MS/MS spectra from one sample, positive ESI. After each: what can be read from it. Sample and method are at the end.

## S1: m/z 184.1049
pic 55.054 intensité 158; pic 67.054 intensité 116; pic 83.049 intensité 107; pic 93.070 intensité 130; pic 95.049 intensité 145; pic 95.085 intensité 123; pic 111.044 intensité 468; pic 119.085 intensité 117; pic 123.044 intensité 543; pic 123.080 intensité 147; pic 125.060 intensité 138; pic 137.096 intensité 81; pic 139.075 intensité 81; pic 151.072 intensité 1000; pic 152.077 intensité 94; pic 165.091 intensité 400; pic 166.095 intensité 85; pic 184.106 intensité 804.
C10H15O3+; most likely C10H14O3 as [M+H]+. No structure assigned. What was isolated is the M+1 isotope of that ion. Retention 0.4 min.

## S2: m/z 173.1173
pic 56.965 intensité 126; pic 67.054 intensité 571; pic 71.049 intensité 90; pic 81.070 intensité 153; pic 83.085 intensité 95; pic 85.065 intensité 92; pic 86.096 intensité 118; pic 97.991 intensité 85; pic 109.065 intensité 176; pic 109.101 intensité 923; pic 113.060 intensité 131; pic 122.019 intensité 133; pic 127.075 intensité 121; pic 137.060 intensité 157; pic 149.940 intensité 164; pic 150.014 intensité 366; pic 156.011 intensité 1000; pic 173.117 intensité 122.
Mass differences fit C2H6O to 127.075, CH2O2 + H2O to 109.101. By mass alone: 127.075 C7H11O2+, 113.060 C6H9O2+, 109.101 C8H13+, 85.065 C5H9O+, 83.085 C6H11+, 81.070 C6H9+, 71.049 C4H7O+, 67.054 C5H7+. Retention 0.7 min.

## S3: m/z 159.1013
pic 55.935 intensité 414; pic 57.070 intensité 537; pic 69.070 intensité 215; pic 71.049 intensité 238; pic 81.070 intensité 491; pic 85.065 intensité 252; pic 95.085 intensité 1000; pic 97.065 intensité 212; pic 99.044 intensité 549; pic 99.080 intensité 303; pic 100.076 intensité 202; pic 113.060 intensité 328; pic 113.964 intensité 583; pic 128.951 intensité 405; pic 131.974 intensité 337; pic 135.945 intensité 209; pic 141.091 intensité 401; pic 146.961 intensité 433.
Mass differences fit H2O to 141.091, C2H6O to 113.060, C2H4O2 to 99.080, CH2O2 + H2O to 95.085. By mass alone: 141.091 C8H13O2+, 113.060 C6H9O2+, 100.076 C5H10NO+, 99.080 C6H11O+, 99.044 C5H7O2+, 97.065 C6H9O+, 95.085 C7H11+, 85.065 C5H9O+, 81.070 C6H9+, 71.049 C4H7O+, 69.070 C5H9+, 57.070 C4H9+. Retention 1.6 min.

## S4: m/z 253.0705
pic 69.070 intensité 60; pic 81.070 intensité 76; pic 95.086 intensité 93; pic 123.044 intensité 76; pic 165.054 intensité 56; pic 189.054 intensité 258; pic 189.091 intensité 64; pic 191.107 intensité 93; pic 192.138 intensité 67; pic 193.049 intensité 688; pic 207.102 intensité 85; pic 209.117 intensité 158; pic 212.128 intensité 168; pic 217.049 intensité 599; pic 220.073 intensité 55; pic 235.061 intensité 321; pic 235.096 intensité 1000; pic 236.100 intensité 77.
C12H13O6+; most likely C12H12O6 as [M+H]+. No structure assigned. Retention 1.9 min.
Assigned peaks: m/z 235.061 C12H11O5+ (H2O lost) | m/z 217.049 C12H9O4+ (2 H2O lost) | m/z 193.049 C10H9O4+ (C2H4O2 lost) | m/z 189.054 C11H9O3+ (CH2O2 + H2O lost) | m/z 165.054 C9H9O3+ (C3H4O3 lost) | m/z 123.044 C7H7O2+ (C5H6O4 lost) | m/z 81.070 C6H9+ (C6H4O6 lost) | m/z 69.070 C5H9+ (C7H4O6 lost)

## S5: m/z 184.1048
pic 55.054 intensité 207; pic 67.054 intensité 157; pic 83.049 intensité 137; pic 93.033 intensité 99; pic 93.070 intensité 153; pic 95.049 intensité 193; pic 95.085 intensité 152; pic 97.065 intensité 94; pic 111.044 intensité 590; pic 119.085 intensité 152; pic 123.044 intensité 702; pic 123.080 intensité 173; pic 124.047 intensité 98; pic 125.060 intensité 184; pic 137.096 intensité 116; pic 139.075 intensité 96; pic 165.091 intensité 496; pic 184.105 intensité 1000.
C10H15O3+; most likely C10H14O3 as [M+H]+. No structure assigned. What was isolated is the M+1 isotope of that ion. Retention 1.9 min.

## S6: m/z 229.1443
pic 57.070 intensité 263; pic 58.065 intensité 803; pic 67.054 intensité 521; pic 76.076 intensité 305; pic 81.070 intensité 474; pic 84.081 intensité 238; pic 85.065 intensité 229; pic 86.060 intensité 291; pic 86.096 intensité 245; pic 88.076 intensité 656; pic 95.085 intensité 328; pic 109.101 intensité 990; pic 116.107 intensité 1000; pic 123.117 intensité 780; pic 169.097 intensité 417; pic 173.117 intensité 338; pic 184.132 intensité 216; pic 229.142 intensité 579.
By mass alone: 173.117 C9H17O3+, 123.117 C9H15+, 109.101 C8H13+, 95.085 C7H11+, 85.065 C5H9O+, 84.081 C5H10N+, 81.070 C6H9+, 76.076 C3H10NO+, 67.054 C5H7+, 58.065 C3H8N+, 57.070 C4H9+. Retention 2.6 min.

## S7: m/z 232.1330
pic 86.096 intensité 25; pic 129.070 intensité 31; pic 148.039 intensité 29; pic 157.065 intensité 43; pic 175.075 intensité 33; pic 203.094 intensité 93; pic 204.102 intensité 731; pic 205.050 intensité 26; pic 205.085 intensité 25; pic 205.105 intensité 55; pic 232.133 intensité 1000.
C14H18NO2+; most likely C14H17NO2 as [M+H]+. No structure assigned. Retention 3.0 min.
Ranked candidates for C14H17NO2 [M+H]+: 7-Diethylamino-4-methylcoumarin, CCN(CC)c1ccc2c(C)cc(=O)oc2c1, p=16% | other, p=84%
Assigned peaks: m/z 232.133 precursor | m/z 204.102 C12H14NO2+ (C2H4 lost) | m/z 203.094 C12H13NO2+• | m/z 175.075 C11H11O2+ (C3H7N lost) | m/z 157.065 C11H9O+ (C3H9NO lost) | m/z 129.070 C10H9+ (C4H9NO2 lost)

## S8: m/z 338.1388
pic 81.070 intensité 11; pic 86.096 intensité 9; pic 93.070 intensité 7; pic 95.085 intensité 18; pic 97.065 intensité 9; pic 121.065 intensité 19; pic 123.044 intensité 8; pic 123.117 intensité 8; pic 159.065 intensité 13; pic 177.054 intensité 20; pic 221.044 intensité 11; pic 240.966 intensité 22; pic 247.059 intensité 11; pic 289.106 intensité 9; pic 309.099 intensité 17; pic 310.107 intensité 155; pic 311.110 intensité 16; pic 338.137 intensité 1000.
Best ion formula, uncertain: C20H20NO4+. Retention 3.2 min.
Assigned peaks: m/z 338.137 precursor | m/z 310.107 C18H16NO4+ (C2H4 lost) | m/z 309.099 C18H15NO4+• | m/z 177.054 C10H9O3+ (C10H11NO lost) | m/z 159.065 C7H11O4+ (C13H9N lost) | m/z 123.044 C7H7O2+ | m/z 121.065 C8H9O+ | m/z 97.065 C6H9O+ | m/z 95.085 C7H11+ | m/z 93.070 C7H9+ | m/z 86.096 C5H12N+ | m/z 81.070 C6H9+

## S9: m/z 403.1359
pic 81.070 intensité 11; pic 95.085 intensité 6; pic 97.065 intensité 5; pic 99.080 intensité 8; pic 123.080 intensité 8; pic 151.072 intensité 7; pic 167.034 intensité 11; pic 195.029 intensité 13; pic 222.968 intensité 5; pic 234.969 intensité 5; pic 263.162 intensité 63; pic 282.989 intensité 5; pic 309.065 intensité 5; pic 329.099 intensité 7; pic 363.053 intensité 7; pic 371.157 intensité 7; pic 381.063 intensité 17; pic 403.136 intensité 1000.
Best ion formula, uncertain: C19H24NaO8+. Retention 3.5 min.

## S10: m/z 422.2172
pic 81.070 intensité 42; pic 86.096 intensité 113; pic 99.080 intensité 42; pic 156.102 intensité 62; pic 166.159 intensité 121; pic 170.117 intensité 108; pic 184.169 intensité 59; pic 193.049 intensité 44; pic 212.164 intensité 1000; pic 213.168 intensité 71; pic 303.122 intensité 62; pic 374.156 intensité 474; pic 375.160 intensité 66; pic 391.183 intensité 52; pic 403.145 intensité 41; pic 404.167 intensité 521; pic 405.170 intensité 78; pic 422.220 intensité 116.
Best ion formula, uncertain: C22H32NO7+. A better scan would help confirm this. Retention 3.6 min.
Assigned peaks: m/z 422.220 precursor | m/z 303.122 C17H19O5+ (C5H13NO2 lost) | m/z 212.164 C12H22NO2+ | m/z 193.049 C10H9O4+ | m/z 184.169 C11H22NO+ | m/z 170.117 C9H16NO2+ | m/z 166.159 C11H20N+ | m/z 156.102 C8H14NO2+ | m/z 99.080 C6H11O+ | m/z 86.096 C5H12N+ | m/z 81.070 C6H9+

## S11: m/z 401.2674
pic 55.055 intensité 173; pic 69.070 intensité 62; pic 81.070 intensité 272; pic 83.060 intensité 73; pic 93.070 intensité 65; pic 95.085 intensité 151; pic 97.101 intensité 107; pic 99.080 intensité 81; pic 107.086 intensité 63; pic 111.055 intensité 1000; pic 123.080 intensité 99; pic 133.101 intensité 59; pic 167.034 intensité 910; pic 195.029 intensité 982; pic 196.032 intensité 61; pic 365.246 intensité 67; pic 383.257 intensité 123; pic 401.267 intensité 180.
Best ion formula, uncertain: C25H37O4+. Retention 3.6 min.

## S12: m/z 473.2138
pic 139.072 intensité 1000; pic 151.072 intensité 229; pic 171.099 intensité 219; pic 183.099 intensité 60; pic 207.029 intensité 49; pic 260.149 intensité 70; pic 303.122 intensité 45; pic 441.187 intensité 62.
Best ion formula, uncertain: C24H34NaO8+. Retention 3.7 min.
Assigned peaks: m/z 441.187 C23H30NaO7+ (CH4O lost) | m/z 303.122 C17H19O5+ (C7H15NaO3 lost) | m/z 207.029 C10H7O5+ | m/z 183.099 C8H16NaO3+ | m/z 171.099 C7H16NaO3+ | m/z 151.072 C7H12NaO2+ | m/z 139.072 C6H12NaO2+

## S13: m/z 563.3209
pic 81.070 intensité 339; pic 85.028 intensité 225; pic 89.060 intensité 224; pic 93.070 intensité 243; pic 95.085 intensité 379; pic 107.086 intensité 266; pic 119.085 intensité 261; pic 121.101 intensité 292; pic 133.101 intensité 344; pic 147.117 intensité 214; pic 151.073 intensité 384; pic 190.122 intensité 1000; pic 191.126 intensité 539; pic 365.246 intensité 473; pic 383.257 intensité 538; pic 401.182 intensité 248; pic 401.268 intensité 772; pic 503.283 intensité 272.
C31H47O9+; most likely C31H46O9 as [M+H]+. No structure assigned. Retention 3.7 min.
Assigned peaks: m/z 401.268 C25H37O4+ (C6H10O5 lost) | m/z 383.257 C25H35O3+ (C6H12O6 lost) | m/z 365.246 C25H33O2+ (C6H14O7 lost) | m/z 147.117 C11H15+ | m/z 133.101 C10H13+ | m/z 119.085 C9H11+ | m/z 107.086 C8H11+ | m/z 95.085 C7H11+ | m/z 93.070 C7H9+ | m/z 85.028 C4H5O2+ | m/z 81.070 C6H9+

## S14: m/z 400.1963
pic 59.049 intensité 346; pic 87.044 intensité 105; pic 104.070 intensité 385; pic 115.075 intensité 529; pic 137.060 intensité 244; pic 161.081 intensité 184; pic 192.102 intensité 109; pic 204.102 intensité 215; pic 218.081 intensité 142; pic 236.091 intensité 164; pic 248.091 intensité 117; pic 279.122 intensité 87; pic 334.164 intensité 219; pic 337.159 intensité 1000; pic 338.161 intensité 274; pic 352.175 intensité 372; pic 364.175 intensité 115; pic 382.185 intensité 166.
Mass differences fit H2O to 382.185, 2 H2O to 364.175. By mass alone: 161.081 C7H13O4+, 115.075 C6H11O2+, 104.070 C4H10NO2+, 87.044 C4H7O2+, 59.049 C3H7O+. Retention 3.8 min.

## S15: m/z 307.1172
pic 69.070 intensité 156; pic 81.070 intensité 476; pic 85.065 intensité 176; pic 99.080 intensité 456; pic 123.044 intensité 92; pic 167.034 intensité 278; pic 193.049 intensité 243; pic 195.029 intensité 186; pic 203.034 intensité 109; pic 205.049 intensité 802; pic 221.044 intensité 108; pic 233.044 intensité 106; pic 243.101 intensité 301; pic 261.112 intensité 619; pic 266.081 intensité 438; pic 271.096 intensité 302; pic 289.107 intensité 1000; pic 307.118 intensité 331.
[M+H]+ of C16H18O6; probably [IIN-based: Match], CC1CCCC2OC2C(=O)c2c(O)cc(O)cc2CC(=O)O1 or a near isomer. Retention 3.8 min.
Ranked candidates for C16H18O6 [M+H]+: [IIN-based: Match], CC1CCCC2OC2C(=O)c2c(O)cc(O)cc2CC(=O)O1, p=37% | 12-oxocurvularin, CC1CCC(=O)CCC(=O)c2c(O)cc(O)cc2CC(=O)O1, p=7% | other, p=56%
Assigned peaks: m/z 307.118 precursor | m/z 289.107 C16H17O5+ (H2O lost) | m/z 271.096 C16H15O4+ (2 H2O lost) | m/z 261.112 C15H17O4+ (CH2O2 lost) | m/z 243.101 C15H15O3+ (CH2O2 + H2O lost) | m/z 233.044 C12H9O5+ (C4H10O lost) | m/z 221.044 C11H9O5+ (C5H10O lost) | m/z 205.049 C11H9O4+ (C5H10O2 lost) | m/z 203.034 C11H7O4+ (C5H12O2 lost) | m/z 195.029 C9H7O5+ (C7H12O lost) | m/z 193.049 C10H9O4+ (C6H10O2 lost) | m/z 167.034 C8H7O4+ (C8H12O2 lost) | m/z 123.044 C7H7O2+ (C9H12O4 lost) | m/z 99.080 C6H11O+ | m/z 85.065 C5H9O+ | m/z 81.070 C6H9+ | m/z 69.070 C5H9+

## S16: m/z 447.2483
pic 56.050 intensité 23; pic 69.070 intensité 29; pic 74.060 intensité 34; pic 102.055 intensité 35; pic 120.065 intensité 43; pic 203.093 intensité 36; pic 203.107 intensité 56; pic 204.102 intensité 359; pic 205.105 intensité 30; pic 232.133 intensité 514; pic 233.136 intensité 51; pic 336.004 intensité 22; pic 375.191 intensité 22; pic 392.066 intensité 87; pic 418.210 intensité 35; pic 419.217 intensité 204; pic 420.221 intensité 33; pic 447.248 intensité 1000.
Best ion formula, uncertain: C24H35N2O6+. Retention 4.0 min.
Assigned peaks: m/z 447.248 precursor | m/z 419.217 C22H31N2O6+ (C2H4 lost) | m/z 375.191 C20H27N2O5+ (C4H8O lost) | m/z 232.133 C14H18NO2+ | m/z 204.102 C12H14NO2+ | m/z 203.107 C13H15O2+ | m/z 120.065 C4H10NO3+ | m/z 102.055 C4H8NO2+ | m/z 74.060 C3H8NO+ | m/z 69.070 C5H9+ | m/z 56.050 C3H6N+

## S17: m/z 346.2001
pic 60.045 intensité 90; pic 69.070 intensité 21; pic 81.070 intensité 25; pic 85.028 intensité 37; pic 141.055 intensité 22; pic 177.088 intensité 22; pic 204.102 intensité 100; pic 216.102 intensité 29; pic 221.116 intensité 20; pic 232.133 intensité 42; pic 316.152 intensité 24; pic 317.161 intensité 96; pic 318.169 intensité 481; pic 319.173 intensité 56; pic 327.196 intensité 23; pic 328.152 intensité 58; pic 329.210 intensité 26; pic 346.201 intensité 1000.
Mass differences fit C2H4 to 318.169. By mass alone: 85.028 C4H5O2+, 81.070 C6H9+, 60.045 C2H6NO+. Candidate ion formulas, none certain: C20H28NO4+ 0.39. Retention 4.0 min.

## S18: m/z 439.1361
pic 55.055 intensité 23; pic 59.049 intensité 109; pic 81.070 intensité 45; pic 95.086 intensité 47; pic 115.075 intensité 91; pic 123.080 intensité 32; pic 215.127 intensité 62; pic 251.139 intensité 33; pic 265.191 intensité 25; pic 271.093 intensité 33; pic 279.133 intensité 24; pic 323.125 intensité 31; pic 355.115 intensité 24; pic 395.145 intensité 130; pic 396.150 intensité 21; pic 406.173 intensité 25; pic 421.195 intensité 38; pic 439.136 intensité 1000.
Best ion formula, uncertain: C22H24NaO8+. Retention 4.1 min.
Assigned peaks: m/z 439.136 precursor | m/z 395.145 C21H24NaO6+ (CO2 lost) | m/z 355.115 C18H20NaO6+ (C4H4O2 lost) | m/z 323.125 C18H20NaO4+ (C4H4O4 lost) | m/z 271.093 C14H16NaO4+ (C8H8O4 lost) | m/z 251.139 C16H20NaO+ (C6H4O7 lost) | m/z 215.127 C11H19O4+ | m/z 123.080 C8H11O+ | m/z 115.075 C6H11O2+ | m/z 95.086 C7H11+ | m/z 81.070 C6H9+ | m/z 59.049 C3H7O+ | m/z 55.055 C4H7+

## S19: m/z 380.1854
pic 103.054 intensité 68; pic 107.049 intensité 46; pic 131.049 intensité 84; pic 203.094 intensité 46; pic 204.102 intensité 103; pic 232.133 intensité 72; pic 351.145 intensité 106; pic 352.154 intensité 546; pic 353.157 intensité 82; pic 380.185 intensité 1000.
Mass differences fit C2H4 to 352.154. Candidate ion formulas, none certain: C23H26NO4+ 0.86. Under C23H26NO4+: peaks explained: 352.154 C21H22NO4+, 232.133 C14H18NO2+, 204.102 C12H14NO2+, 131.049 C9H7O+, 107.049 C7H7O+, 103.054 C8H7+. Retention 4.1 min.

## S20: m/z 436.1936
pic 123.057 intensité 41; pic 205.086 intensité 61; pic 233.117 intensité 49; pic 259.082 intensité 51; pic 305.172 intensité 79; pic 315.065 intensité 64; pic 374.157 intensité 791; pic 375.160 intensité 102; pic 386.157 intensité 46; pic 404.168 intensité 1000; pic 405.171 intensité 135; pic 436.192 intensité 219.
Best ion formula, uncertain: C20H31NNaO8+. Retention 4.1 min.
Assigned peaks: m/z 436.192 precursor | m/z 404.168 C19H27NNaO7+ (CH4O lost) | m/z 374.157 C18H25NNaO6+ (C2H6O2 lost) | m/z 305.172 C16H26NaO4+ (C4H5NO4 lost) | m/z 259.082 C11H15O7+ (C9H16NNaO lost) | m/z 233.117 C14H17O3+ | m/z 205.086 C12H13O3+

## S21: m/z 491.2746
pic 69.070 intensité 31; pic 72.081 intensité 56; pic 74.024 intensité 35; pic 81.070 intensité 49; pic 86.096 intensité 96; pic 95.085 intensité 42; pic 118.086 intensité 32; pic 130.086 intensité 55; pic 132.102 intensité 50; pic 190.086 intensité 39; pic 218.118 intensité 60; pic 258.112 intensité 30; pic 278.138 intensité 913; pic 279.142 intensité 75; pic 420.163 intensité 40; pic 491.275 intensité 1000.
Best ion formula, uncertain: C26H39N2O7+. Retention 4.1 min.
Assigned peaks: m/z 491.275 precursor | m/z 278.138 C15H20NO4+ | m/z 218.118 C13H16NO2+ | m/z 190.086 C11H12NO2+ | m/z 132.102 C6H14NO2+ | m/z 130.086 C6H12NO2+ | m/z 95.085 C7H11+ | m/z 86.096 C5H12N+ | m/z 81.070 C6H9+ | m/z 72.081 C4H10N+

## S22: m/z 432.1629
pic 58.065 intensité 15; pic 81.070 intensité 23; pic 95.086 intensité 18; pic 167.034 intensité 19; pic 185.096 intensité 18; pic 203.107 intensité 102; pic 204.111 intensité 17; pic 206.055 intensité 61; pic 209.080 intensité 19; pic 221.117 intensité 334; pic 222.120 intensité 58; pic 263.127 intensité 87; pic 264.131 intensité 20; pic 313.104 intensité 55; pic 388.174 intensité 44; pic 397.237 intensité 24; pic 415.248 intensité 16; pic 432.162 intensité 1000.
Mass differences fit CO2 to 388.174. By mass alone: 95.086 C7H11+, 81.070 C6H9+. Retention 4.2 min.

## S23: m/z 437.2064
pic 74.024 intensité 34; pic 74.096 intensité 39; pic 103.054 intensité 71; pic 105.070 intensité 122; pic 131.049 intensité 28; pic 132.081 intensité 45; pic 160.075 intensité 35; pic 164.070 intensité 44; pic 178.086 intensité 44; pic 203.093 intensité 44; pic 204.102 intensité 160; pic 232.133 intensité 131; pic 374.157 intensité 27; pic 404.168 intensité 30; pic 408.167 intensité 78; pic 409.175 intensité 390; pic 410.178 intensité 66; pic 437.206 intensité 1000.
Best ion formula, uncertain: C25H29N2O5+. Retention 4.2 min.
Assigned peaks: m/z 437.206 precursor | m/z 409.175 C23H25N2O5+ (C2H4 lost) | m/z 408.167 C23H24N2O5+• | m/z 232.133 C14H18NO2+ | m/z 204.102 C12H14NO2+ | m/z 203.093 C12H13NO2+• | m/z 178.086 C10H12NO2+ | m/z 164.070 C9H10NO2+ | m/z 160.075 C10H10NO+ | m/z 132.081 C9H10N+ | m/z 131.049 C9H7O+ | m/z 105.070 C8H9+ | m/z 103.054 C8H7+ | m/z 74.096 C4H12N+ | m/z 74.024 C2H4NO2+

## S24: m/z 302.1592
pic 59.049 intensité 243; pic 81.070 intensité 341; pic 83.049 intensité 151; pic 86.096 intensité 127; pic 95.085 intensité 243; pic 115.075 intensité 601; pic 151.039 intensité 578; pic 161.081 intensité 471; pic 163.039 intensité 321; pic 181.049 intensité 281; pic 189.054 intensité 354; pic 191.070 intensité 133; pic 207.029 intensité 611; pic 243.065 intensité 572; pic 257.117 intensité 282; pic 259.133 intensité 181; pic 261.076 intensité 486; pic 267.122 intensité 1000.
Best ion formula, uncertain: C14H24NO6+. Retention 4.2 min.
Assigned peaks: m/z 267.122 C14H19O5+ (H2O + NH3 lost) | m/z 191.070 C11H11O3+ (C3H13NO3 lost) | m/z 189.054 C11H9O3+ (C3H15NO3 lost) | m/z 163.039 C9H7O3+ (C5H17NO3 lost) | m/z 161.081 C7H13O4+ (C7H11NO2 lost) | m/z 151.039 C8H7O3+ (C6H17NO3 lost) | m/z 115.075 C6H11O2+ (C8H13NO4 lost) | m/z 95.085 C7H11+ | m/z 86.096 C5H12N+ | m/z 83.049 C5H7O+ | m/z 81.070 C6H9+ | m/z 59.049 C3H7O+

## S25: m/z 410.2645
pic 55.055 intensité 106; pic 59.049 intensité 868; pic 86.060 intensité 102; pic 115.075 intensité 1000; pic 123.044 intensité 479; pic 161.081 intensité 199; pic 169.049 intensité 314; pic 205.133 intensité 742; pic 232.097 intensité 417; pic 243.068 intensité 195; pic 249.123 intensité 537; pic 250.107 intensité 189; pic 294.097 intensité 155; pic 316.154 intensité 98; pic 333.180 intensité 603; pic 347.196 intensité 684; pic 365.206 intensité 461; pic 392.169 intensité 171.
Best ion formula, uncertain: C21H36N3O5+. Retention 4.2 min.
Assigned peaks: m/z 365.206 C19H29N2O5+ (C2H7N lost) | m/z 347.196 C19H27N2O4+ (C2H9NO lost) | m/z 333.180 C18H25N2O4+ (C3H11NO lost) | m/z 250.107 C13H16NO4+ (C8H20N2O lost) | m/z 249.123 C13H17N2O3+ (C8H19NO2 lost) | m/z 205.133 C12H17N2O+ | m/z 169.049 C8H9O4+ | m/z 161.081 C7H13O4+ | m/z 123.044 C7H7O2+ | m/z 115.075 C6H11O2+ | m/z 86.060 C4H8NO+ | m/z 59.049 C3H7O+ | m/z 55.055 C4H7+

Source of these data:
Organism: Alternaria
Mass spectrometer: Q Exactive
Method: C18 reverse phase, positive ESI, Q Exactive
Time: 3 weeks
Material: fungal culture extract
Extract: ethyl acetate
Data set: Chemical and Genetic Fungal Diversity
